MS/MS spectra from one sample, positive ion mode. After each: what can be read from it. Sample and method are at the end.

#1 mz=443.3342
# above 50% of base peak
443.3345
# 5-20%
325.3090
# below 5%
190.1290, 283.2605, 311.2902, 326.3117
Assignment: C23H48NaO6+; most likely C23H48O6 as [M+Na]+. No structure assigned. Class: Organooxygen compounds. Another ion of the same compound would help confirm this. Estimated probability 0.90. It comes off at 9.3 min.
Peak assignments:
- 283.2605 C18H35O2+ (C5H13NaO4 lost)
- 325.3090 C21H41O2+ (C2H7NaO4 lost)
- 443.3345 C23H48NaO6+ (precursor)

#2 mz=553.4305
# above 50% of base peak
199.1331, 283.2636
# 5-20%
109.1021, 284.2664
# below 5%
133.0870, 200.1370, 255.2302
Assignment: Composition C29H61O9+; not identified further. Class: Organooxygen compounds. A better scan would help confirm this. Estimated probability 0.90. It comes off at 9.3 min.
Peak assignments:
- 109.1021 C8H13+
- 199.1331 C11H19O3+
- 283.2636 C18H35O2+

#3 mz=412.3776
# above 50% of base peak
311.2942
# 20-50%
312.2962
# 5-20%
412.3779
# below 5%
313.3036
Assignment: Ion formula probably C25H50NO3+. Estimated probability 0.74. It comes off at 9.4 min.
Structure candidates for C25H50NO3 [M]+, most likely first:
- 2-(4-methylmorpholin-4-ium-4-yl)ethyl octadecanoate, CCCCCCCCCCCCCCCCCC(=O)OCC[N+]1(C)CCOCC1 0.24
- other 0.76
Peak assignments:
- 311.2942 C20H39O2+ (C5H11NO lost)
- 412.3779 C25H50NO3+ (precursor)

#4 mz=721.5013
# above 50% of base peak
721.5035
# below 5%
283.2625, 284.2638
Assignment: C36H74NaO12+; most likely C36H74O12 as [M+Na]+. No structure assigned. Another ion of the same compound would help confirm this. Estimated probability 0.71. It comes off at 9.6 min.
Peak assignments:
- 283.2625 C18H35O2+
- 721.5035 C36H74NaO12+ (precursor)

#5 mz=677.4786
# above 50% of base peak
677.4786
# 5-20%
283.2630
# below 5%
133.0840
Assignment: Tentatively CCCCCCCCCCCCCCOCCOCCOCCOCCOCCOCCOCCOCCOCCOCCO or a related isomer (C34H70O11, [M+Na]+). Another ion of the same compound would help confirm this. Estimated probability 0.50. It comes off at 9.6 min.
Peak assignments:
- 133.0840 C6H13O3+
- 283.2630 C18H35O2+
- 677.4786 C34H70NaO11+ (precursor)

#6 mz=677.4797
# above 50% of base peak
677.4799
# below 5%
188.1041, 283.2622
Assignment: C34H70NaO11+; most likely C34H70O11 as [M+Na]+. No structure assigned. Another ion of the same compound would help confirm this. Estimated probability 0.89. It comes off at 9.6 min.
Peak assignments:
- 283.2622 C18H35O2+
- 677.4799 C34H70NaO11+ (precursor)

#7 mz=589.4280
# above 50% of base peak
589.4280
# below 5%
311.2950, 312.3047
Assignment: Tentatively CCCCCCCCCCCCCCOCCOCCOCCOCCOCCOCCOCCOCCO or a related isomer (C30H62O9, [M+Na]+). A better scan would help confirm this. Estimated probability 0.58. It comes off at 9.6 min.
Structure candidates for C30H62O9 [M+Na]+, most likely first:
- CCCCCCCCCCCCCCOCCOCCOCCOCCOCCOCCOCCOCCO 0.58
- other 0.42
Peak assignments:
- 311.2950 C20H39O2+
- 589.4280 C30H62NaO9+ (precursor)

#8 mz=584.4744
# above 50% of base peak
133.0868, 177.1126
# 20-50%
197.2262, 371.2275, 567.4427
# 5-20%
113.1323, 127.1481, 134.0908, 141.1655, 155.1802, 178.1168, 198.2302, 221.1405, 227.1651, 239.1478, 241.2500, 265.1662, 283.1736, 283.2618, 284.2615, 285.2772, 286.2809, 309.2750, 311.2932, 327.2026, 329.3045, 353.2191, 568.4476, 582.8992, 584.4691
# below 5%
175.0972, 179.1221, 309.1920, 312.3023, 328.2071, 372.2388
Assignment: Tentatively CCCCCCCCCCCCCCOCCOCCOCCOCCOCCOCCOCCOCCO or a related isomer (C30H62O9, [M+NH4]+). Class: Organooxygen compounds. Estimated probability 0.50. It comes off at 9.7 min.
Structure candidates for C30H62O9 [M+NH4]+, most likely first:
- CCCCCCCCCCCCCCOCCOCCOCCOCCOCCOCCOCCOCCO 0.50
- other 0.50
Peak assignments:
- 113.1323 C8H17+
- 127.1481 C9H19+
- 133.0868 C6H13O3+
- 141.1655 C10H21+
- 155.1802 C11H23+
- 175.0972 C8H15O4+
- 197.2262 C14H29+
- 227.1651 C13H23O3+
- 239.1478 C10H23O6+
- 241.2500 C16H33O+
- 265.1662 C12H25O6+
- 283.1736 C12H27O7+
- 283.2618 C18H35O2+
- 284.2615 C17H34NO2+
- 285.2772 C18H37O2+
- 309.2750 C20H37O2+
- 311.2932 C20H39O2+
- 327.2026 C14H31O8+
- 371.2275 C16H35O9+
- 567.4427 C30H63O9+ (NH3 lost)
- 584.4691 C30H66NO9+ (precursor)

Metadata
Species named by the depositors: Homo sapiens
Mass spectrometer: maXis
Sample: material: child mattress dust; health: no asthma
Dataset: Mattress Dust
Repository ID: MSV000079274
